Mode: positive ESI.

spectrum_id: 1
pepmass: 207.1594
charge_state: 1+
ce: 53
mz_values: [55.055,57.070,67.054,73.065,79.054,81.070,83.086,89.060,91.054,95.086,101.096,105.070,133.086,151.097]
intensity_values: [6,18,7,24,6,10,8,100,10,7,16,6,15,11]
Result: Tentatively Triethylene glycol monobutyl ether, CCCCOCCOCCOCCO (C10H22O4, [M+H]+). Likely class: Organooxygen compounds. (p = 0.68). RT = 3.8 min.
Peaks:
55.055 = C4H7+
57.070 = C4H9+
67.054 = C5H7+
73.065 = C4H9O+
79.054 = C6H7+
81.070 = C6H9+
83.086 = C6H11+
89.060 = C4H9O2+
91.054 = C7H7+
95.086 = C7H11+
101.096 = C6H13O+
105.070 = C8H9+
133.086 = C6H13O3+ loss of C4H10O
151.097 = C6H15O4+ loss of C4H8
Chance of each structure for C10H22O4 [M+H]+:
Triethylene glycol monobutyl ether, CCCCOCCOCCOCCO 0.68
not listed 0.32

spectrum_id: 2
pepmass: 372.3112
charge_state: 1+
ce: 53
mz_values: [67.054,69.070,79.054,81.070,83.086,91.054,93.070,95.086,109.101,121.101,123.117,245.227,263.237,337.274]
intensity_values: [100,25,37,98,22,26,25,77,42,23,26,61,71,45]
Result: A weak lead: MG 18:2, C21H38O4, [M+NH4]+. (p = 0.52). RT = 3.8 min.
Peaks:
67.054 = C5H7+
69.070 = C5H9+
79.054 = C6H7+
81.070 = C6H9+
83.086 = C6H11+
91.054 = C7H7+
93.070 = C7H9+
95.086 = C7H11+
109.101 = C8H13+
121.101 = C9H13+
123.117 = C9H15+
245.227 = C18H29+
263.237 = C18H31O+
337.274 = C21H37O3+ loss of H2O + NH3

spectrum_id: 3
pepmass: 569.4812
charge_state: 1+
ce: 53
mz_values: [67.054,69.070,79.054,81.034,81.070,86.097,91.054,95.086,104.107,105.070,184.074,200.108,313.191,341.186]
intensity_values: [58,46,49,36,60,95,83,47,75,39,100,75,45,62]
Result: By mass alone: 105.070 C8H9+, 104.107 C5H14NO+, 95.086 C7H11+, 91.054 C7H7+, 86.097 C5H12N+, 81.070 C6H9+, 81.034 C5H5O+, 79.054 C6H7+, 69.070 C5H9+, 67.054 C5H7+. Commonly read as 104.107 (choline), 91.054 (benzyl or tropylium), though other structures fit. The spectrum may be mixed. RT = 3.6 min

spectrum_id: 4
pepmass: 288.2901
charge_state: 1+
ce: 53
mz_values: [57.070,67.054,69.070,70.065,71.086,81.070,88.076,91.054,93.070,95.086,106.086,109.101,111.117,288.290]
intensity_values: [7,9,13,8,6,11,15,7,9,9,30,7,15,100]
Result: Ion formula probably C17H38NO2+. (p = 0.68). RT = 3.8 min.
Peaks:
57.070 = C4H9+
67.054 = C5H7+
69.070 = C5H9+
70.065 = C4H8N+
71.086 = C5H11+
81.070 = C6H9+
88.076 = C4H10NO+
93.070 = C7H9+
95.086 = C7H11+
106.086 = C4H12NO2+
109.101 = C8H13+
111.117 = C8H15+
288.290 = precursor
Chance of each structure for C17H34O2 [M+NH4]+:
FA 17:0, CCCCCCCCCCCCCCCCC(=O)O 0.26
not listed 0.74

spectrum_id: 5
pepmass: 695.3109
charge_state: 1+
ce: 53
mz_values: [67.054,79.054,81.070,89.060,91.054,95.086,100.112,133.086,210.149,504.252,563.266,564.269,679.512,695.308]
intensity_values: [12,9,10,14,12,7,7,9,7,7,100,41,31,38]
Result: By mass alone: 133.086 C6H13O3+, 100.112 C6H14N+, 95.086 C7H11+, 91.054 C7H7+, 89.060 C4H9O2+, 81.070 C6H9+, 79.054 C6H7+, 67.054 C5H7+. RT = 4.0 min

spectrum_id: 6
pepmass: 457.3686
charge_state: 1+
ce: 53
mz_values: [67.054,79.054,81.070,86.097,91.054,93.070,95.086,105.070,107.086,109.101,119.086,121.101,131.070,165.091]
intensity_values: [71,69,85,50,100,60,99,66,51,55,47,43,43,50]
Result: By mass alone: 165.091 C10H13O2+, 131.070 C6H11O3+, 121.101 C9H13+, 119.086 C9H11+, 109.101 C8H13+, 107.086 C8H11+, 105.070 C8H9+, 95.086 C7H11+, 93.070 C7H9+, 91.054 C7H7+, 86.097 C5H12N+, 81.070 C6H9+, 79.054 C6H7+, 67.054 C5H7+. Commonly read as 91.054 (benzyl or tropylium), 86.097 (leucine or isoleucine immonium), though other structures fit. RT = 3.9 min

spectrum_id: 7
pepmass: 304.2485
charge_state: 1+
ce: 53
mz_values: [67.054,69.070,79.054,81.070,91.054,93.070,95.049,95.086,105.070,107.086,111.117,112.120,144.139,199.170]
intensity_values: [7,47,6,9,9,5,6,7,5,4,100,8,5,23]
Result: Tentatively 2,2,4-Trimethyl-1,3-pentadienol diisobutyrate, CC(C)C(=O)OCC(C)(C)C(OC(=O)C(C)C)C(C)C (C16H30O4, [M+NH4]+). (p = 0.67). RT = 3.8 min.
Peaks:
67.054 = C5H7+
69.070 = C5H9+
79.054 = C6H7+
81.070 = C6H9+
91.054 = C7H7+
93.070 = C7H9+
95.049 = C6H7O+
95.086 = C7H11+
105.070 = C8H9+
107.086 = C8H11+
111.117 = C8H15+
199.170 = C12H23O2+
Chance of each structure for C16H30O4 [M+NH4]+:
2,2,4-Trimethyl-1,3-pentadienol diisobutyrate, CC(C)C(=O)OCC(C)(C)C(OC(=O)C(C)C)C(C)C 0.67
(3-butanoyloxy-2,2,4-trimethylpentyl) butanoate, CCCC(=O)OCC(C)(C)C(OC(=O)CCC)C(C)C 0.04
not listed 0.29

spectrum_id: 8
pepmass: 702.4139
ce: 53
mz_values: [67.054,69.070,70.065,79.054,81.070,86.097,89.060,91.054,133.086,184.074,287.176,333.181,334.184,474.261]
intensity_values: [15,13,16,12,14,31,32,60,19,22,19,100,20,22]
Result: By mass alone: 133.086 C6H13O3+, 91.054 C7H7+, 89.060 C4H9O2+, 86.097 C5H12N+, 81.070 C6H9+, 79.054 C6H7+, 70.065 C4H8N+, 69.070 C5H9+, 67.054 C5H7+. Commonly read as 133.086 (polyethylene glycol unit), 91.054 (benzyl or tropylium), 89.060 (polyethylene glycol unit), though other structures fit. RT = 3.6 min

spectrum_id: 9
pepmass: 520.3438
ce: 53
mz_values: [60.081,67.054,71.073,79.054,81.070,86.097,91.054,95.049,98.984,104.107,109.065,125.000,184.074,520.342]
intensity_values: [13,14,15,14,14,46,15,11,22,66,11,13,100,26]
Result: Candidate ion formulas, none certain: C33H46NO4+, score 0.89. If C33H46NO4+: assigned ions: 109.065 C7H9O+, 104.107 C5H14NO+, 95.049 C6H7O+, 91.054 C7H7+, 86.097 C5H12N+, 81.070 C6H9+, 79.054 C6H7+, 67.054 C5H7+, 60.081 C3H10N+. RT = 3.7 min

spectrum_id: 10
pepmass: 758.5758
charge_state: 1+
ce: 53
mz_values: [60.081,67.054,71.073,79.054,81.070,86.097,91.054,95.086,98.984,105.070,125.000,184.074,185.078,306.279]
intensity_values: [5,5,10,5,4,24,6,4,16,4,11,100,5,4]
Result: By mass alone: 91.054 C7H7+, 86.097 C5H12N+, 67.054 C5H7+, 60.081 C3H10N+. RT = 3.6 min

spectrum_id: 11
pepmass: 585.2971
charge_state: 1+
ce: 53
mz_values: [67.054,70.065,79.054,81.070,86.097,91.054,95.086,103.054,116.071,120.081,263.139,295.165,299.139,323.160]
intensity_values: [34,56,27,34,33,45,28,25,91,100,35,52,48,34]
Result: By mass alone: 120.081 C8H10N+, 116.071 C5H10NO2+, 103.054 C8H7+, 95.086 C7H11+, 91.054 C7H7+, 86.097 C5H12N+, 81.070 C6H9+, 79.054 C6H7+, 70.065 C4H8N+, 67.054 C5H7+. Commonly read as 120.081 (phenylalanine immonium), 91.054 (benzyl or tropylium), 86.097 (leucine or isoleucine immonium), though other structures fit. Candidate ion formulas, none certain: C35H41N2O6+, score 0.46. RT = 3.6 min

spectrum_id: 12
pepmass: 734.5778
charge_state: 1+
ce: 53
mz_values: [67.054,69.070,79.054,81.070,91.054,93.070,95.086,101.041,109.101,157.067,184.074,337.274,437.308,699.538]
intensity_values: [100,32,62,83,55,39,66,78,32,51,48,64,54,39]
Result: By mass alone: 109.101 C8H13+, 95.086 C7H11+, 93.070 C7H9+, 91.054 C7H7+, 81.070 C6H9+, 79.054 C6H7+, 69.070 C5H9+, 67.054 C5H7+. Commonly read as 91.054 (benzyl or tropylium), though other structures fit. RT = 3.9 min

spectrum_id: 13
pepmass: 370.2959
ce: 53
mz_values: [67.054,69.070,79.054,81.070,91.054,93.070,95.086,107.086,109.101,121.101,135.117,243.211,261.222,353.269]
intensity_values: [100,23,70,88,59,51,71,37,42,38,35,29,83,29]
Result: Likely the lipid MG 18:3 (C21H36O4, [M+NH4]+). (p = 0.86). RT = 3.7 min.
Peaks:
67.054 = C5H7+
69.070 = C5H9+
79.054 = C6H7+
81.070 = C6H9+
91.054 = C7H7+
93.070 = C7H9+
95.086 = C7H11+
107.086 = C8H11+
109.101 = C8H13+
121.101 = C9H13+
135.117 = C10H15+
243.211 = C18H27+
261.222 = C18H29O+
353.269 = C21H37O4+ loss of NH3

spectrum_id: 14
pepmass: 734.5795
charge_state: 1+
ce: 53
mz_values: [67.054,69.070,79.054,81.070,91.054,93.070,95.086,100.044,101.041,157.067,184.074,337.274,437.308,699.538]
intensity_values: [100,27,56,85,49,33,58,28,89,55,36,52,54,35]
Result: By mass alone: 95.086 C7H11+, 93.070 C7H9+, 91.054 C7H7+, 81.070 C6H9+, 79.054 C6H7+, 69.070 C5H9+, 67.054 C5H7+. Commonly read as 91.054 (benzyl or tropylium), though other structures fit. RT = 3.6 min

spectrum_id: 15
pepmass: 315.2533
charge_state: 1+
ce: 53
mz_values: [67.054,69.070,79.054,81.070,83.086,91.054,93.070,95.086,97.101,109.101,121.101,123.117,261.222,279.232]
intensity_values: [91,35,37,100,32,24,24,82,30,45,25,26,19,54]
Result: A weak lead: FA 18:1;O2, C18H34O4, [M+H]+. (p = 0.53). RT = 3.9 min.
Peaks:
67.054 = C5H7+
69.070 = C5H9+
79.054 = C6H7+
81.070 = C6H9+
83.086 = C6H11+
91.054 = C7H7+
93.070 = C7H9+
95.086 = C7H11+
97.101 = C7H13+
109.101 = C8H13+
121.101 = C9H13+
123.117 = C9H15+
261.222 = C18H29O+ loss of 3 H2O
279.232 = C18H31O2+ loss of 2 H2O

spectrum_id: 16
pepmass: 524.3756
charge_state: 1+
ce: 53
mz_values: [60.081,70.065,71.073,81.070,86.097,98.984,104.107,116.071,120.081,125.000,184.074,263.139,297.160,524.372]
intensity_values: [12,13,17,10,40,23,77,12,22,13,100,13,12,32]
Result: By mass alone: 120.081 C8H10N+, 116.071 C5H10NO2+, 104.107 C5H14NO+, 86.097 C5H12N+, 81.070 C6H9+, 70.065 C4H8N+, 60.081 C3H10N+. Commonly read as 120.081 (phenylalanine immonium), 104.107 (choline), though other structures fit. RT = 3.7 min

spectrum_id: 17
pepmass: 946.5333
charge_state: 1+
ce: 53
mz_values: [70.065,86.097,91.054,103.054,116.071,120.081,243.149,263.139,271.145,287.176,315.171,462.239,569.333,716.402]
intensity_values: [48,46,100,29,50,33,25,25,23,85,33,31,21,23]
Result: By mass alone: 120.081 C8H10N+, 116.071 C5H10NO2+, 103.054 C8H7+, 91.054 C7H7+, 86.097 C5H12N+, 70.065 C4H8N+. Commonly read as 120.081 (phenylalanine immonium), 91.054 (benzyl or tropylium), 70.065 (proline immonium), though other structures fit. RT = 3.7 min

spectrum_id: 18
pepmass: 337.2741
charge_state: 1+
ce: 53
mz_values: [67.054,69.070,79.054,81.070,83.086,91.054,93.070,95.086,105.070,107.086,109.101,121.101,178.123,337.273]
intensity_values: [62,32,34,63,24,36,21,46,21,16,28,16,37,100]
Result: A weak lead: MG 18:2, C21H38O4, [M+H-H2O]+. (p = 0.68). RT = 3.9 min.
Peaks:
67.054 = C5H7+
69.070 = C5H9+
79.054 = C6H7+
81.070 = C6H9+
83.086 = C6H11+
91.054 = C7H7+
93.070 = C7H9+
95.086 = C7H11+
105.070 = C8H9+
107.086 = C8H11+
109.101 = C8H13+
121.101 = C9H13+
337.273 = precursor

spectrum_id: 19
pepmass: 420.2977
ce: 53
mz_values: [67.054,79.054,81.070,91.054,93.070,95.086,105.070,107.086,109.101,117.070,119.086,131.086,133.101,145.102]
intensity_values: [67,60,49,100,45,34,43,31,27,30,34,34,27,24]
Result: By mass alone: 145.102 C11H13+, 133.101 C10H13+, 131.086 C10H11+, 119.086 C9H11+, 117.070 C9H9+, 109.101 C8H13+, 107.086 C8H11+, 105.070 C8H9+, 95.086 C7H11+, 93.070 C7H9+, 91.054 C7H7+, 81.070 C6H9+, 79.054 C6H7+, 67.054 C5H7+. Commonly read as 91.054 (benzyl or tropylium), though other structures fit. Candidate ion formulas, none certain: C21H42NO7+, score 0.12. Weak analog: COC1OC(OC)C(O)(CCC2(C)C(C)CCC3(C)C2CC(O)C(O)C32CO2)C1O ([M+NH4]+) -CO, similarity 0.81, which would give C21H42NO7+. The spectrum may be mixed. RT = 3.7 min

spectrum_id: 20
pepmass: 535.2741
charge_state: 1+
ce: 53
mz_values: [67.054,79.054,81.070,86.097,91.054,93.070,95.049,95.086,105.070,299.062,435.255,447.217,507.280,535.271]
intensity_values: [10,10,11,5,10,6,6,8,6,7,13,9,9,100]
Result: Ion formula probably C21H39N6O10+. This spectrum alone may not be enough to confirm it. (p = 0.69). RT = 3.8 min.
Peaks:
67.054 = C5H7+
79.054 = C6H7+
81.070 = C6H9+
86.097 = C5H12N+
91.054 = C7H7+
93.070 = C7H9+
95.049 = C6H7O+
95.086 = C7H11+
105.070 = C8H9+
507.280 = C20H39N6O9+ loss of CO
535.271 = precursor

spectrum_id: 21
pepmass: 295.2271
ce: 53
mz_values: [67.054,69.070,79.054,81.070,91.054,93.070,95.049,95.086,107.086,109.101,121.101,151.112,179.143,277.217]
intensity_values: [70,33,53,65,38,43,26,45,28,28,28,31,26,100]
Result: C18H31O3+; most likely C18H30O3 as [M+H]+. No structure assigned. Likely class: Fatty Acyls. (p = 0.97). RT = 3.9 min.
Peaks:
67.054 = C5H7+
69.070 = C5H9+
79.054 = C6H7+
81.070 = C6H9+
91.054 = C7H7+
93.070 = C7H9+
95.049 = C6H7O+
95.086 = C7H11+
107.086 = C8H11+
109.101 = C8H13+
121.101 = C9H13+
151.112 = C10H15O+
179.143 = C12H19O+
277.217 = C18H29O2+ loss of H2O

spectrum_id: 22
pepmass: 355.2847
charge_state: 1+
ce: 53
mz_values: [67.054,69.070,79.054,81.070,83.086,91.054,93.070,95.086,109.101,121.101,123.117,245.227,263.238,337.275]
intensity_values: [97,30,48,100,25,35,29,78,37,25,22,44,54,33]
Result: C21H39O4+; most likely C21H38O4 as [M+H]+. No structure assigned. (p = 0.96). RT = 3.6 min.
Peaks:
67.054 = C5H7+
69.070 = C5H9+
79.054 = C6H7+
81.070 = C6H9+
83.086 = C6H11+
91.054 = C7H7+
93.070 = C7H9+
95.086 = C7H11+
109.101 = C8H13+
121.101 = C9H13+
123.117 = C9H15+
245.227 = C18H29+
263.238 = C18H31O+ loss of C3H8O3
337.275 = C21H37O3+ loss of H2O

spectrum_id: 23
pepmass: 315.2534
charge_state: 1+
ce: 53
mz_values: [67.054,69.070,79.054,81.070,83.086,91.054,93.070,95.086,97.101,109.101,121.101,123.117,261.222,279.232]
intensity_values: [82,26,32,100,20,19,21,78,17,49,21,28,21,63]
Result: C18H35O4+; most likely C18H34O4 as [M+H]+. No structure assigned. Likely class: Fatty Acyls. (p = 0.90). RT = 3.8 min.
Peaks:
67.054 = C5H7+
69.070 = C5H9+
79.054 = C6H7+
81.070 = C6H9+
83.086 = C6H11+
91.054 = C7H7+
93.070 = C7H9+
95.086 = C7H11+
97.101 = C7H13+
109.101 = C8H13+
121.101 = C9H13+
123.117 = C9H15+
261.222 = C18H29O+ loss of 3 H2O
279.232 = C18H31O2+ loss of 2 H2O

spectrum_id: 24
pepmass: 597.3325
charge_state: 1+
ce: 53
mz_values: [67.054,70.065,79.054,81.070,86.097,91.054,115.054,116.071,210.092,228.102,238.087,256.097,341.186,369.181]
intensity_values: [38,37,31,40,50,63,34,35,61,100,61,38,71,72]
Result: By mass alone: 116.071 C5H10NO2+, 115.054 C9H7+, 91.054 C7H7+, 86.097 C5H12N+, 81.070 C6H9+, 79.054 C6H7+, 70.065 C4H8N+, 67.054 C5H7+. Commonly read as 91.054 (benzyl or tropylium), 86.097 (leucine or isoleucine immonium), 70.065 (proline immonium), though other structures fit. Candidate ion formulas, none certain: C37H45N2O5+, score 0.11. RT = 3.7 min

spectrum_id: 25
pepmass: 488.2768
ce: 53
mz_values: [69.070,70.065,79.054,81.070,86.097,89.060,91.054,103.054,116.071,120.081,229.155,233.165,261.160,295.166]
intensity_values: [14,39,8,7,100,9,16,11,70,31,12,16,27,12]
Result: Candidate ion formulas, none certain: C26H38N3O6+, score 0.59. The first would be C26H37N3O6 as [M+H]+. If C26H38N3O6+: assigned ions: 295.166 C15H23N2O4+, 261.160 C15H21N2O2+, 233.165 C14H21N2O+, 229.155 C11H21N2O3+, 120.081 C8H10N+, 116.071 C5H10NO2+, 103.054 C8H7+, 91.054 C7H7+, 86.097 C5H12N+, 81.070 C6H9+, 79.054 C6H7+, 70.065 C4H8N+, 69.070 C5H9+. RT = 3.9 min

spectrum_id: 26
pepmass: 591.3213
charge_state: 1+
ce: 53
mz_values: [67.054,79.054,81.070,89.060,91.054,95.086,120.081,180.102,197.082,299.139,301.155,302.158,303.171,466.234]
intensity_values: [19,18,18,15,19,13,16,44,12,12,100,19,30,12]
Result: By mass alone: 120.081 C8H10N+, 95.086 C7H11+, 91.054 C7H7+, 89.060 C4H9O2+, 81.070 C6H9+, 79.054 C6H7+, 67.054 C5H7+. Commonly read as 120.081 (phenylalanine immonium), 91.054 (benzyl or tropylium), though other structures fit. RT = 3.8 min

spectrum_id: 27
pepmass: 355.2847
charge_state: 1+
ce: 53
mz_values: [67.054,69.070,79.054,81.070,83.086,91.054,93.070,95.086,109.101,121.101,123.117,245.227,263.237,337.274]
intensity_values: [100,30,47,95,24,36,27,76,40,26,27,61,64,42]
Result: C21H39O4+; most likely C21H38O4 as [M+H]+. No structure assigned. (p = 0.96). RT = 3.9 min.
Peaks:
67.054 = C5H7+
69.070 = C5H9+
79.054 = C6H7+
81.070 = C6H9+
83.086 = C6H11+
91.054 = C7H7+
93.070 = C7H9+
95.086 = C7H11+
109.101 = C8H13+
121.101 = C9H13+
123.117 = C9H15+
245.227 = C18H29+
263.237 = C18H31O+ loss of C3H8O3
337.274 = C21H37O3+ loss of H2O

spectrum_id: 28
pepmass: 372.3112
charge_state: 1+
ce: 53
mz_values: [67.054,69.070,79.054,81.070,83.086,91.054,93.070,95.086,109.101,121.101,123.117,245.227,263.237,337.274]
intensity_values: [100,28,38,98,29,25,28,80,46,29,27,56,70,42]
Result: A weak lead: MG 18:2, C21H38O4, [M+NH4]+. (p = 0.52). RT = 3.6 min.
Peaks:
67.054 = C5H7+
69.070 = C5H9+
79.054 = C6H7+
81.070 = C6H9+
83.086 = C6H11+
91.054 = C7H7+
93.070 = C7H9+
95.086 = C7H11+
109.101 = C8H13+
121.101 = C9H13+
123.117 = C9H15+
245.227 = C18H29+
263.237 = C18H31O+
337.274 = C21H37O3+ loss of H2O + NH3

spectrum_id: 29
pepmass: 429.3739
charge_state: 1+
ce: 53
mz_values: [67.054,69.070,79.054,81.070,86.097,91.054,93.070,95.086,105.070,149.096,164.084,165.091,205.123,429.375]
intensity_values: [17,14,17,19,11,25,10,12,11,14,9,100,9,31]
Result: By mass alone: 165.091 C10H13O2+, 149.096 C10H13O+, 105.070 C8H9+, 95.086 C7H11+, 93.070 C7H9+, 91.054 C7H7+, 86.097 C5H12N+, 81.070 C6H9+, 79.054 C6H7+, 69.070 C5H9+, 67.054 C5H7+. Commonly read as 91.054 (benzyl or tropylium), though other structures fit. RT = 3.7 min

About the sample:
Species named by the depositors: Mus musculus
MS platform: Thermo Q Exactive Orbitrap
Sample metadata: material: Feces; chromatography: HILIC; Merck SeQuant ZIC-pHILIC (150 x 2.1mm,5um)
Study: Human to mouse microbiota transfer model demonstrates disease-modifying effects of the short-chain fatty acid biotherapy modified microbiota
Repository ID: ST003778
